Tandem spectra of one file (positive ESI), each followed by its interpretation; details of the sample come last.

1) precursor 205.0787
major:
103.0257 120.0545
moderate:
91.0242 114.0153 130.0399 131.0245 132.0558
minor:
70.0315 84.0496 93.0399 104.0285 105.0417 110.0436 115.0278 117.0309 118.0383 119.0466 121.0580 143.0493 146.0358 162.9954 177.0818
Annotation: Mass differences fit C3H9NO2 to 114.0153. Formula: undetermined. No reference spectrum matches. Elutes at 87 s.

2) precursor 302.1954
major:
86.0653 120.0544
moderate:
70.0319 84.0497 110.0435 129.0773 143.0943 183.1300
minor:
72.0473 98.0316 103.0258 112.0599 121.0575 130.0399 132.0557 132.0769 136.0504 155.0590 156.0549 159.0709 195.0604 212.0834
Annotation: Low-mass fragments fit 156.0549 C9H6N3+. Formula: undetermined. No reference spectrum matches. Elutes at 164 s.

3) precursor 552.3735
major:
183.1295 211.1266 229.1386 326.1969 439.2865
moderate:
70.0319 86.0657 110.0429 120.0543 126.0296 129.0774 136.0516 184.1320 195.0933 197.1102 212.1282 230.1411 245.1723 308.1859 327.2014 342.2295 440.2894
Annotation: Formula: undetermined. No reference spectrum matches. Elutes at 196 s.

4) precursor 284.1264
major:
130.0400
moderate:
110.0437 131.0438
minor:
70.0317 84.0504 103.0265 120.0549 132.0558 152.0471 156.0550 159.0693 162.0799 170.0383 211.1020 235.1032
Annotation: Formula: undetermined. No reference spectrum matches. Elutes at 180 s.

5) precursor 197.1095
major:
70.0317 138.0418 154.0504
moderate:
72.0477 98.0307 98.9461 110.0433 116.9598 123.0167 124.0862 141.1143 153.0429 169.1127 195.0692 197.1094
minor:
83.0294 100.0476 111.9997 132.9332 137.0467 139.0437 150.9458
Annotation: Formula: undetermined. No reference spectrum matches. Elutes at 114 s.

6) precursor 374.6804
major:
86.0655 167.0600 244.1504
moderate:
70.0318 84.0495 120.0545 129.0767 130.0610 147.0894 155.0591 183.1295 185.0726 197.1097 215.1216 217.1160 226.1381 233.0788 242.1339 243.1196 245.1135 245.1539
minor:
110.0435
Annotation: Formula: undetermined. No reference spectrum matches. Elutes at 161 s.

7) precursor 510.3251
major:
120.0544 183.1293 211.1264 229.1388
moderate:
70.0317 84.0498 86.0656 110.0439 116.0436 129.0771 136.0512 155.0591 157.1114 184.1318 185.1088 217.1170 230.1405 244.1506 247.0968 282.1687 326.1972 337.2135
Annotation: Formula: undetermined. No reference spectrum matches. Elutes at 183 s.

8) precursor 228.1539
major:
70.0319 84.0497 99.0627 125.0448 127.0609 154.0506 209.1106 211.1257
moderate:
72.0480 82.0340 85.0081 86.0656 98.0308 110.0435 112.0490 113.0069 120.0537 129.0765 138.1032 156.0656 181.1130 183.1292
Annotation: Mass differences fit NH3 to 211.1257. Formula: undetermined. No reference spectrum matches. Elutes at 22 s.

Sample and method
Organism: Paenibacillus
Acquired on: impact HD
Medium: Nutrient Broth
Material: bacterial culture extract
Time: 48 h
Study: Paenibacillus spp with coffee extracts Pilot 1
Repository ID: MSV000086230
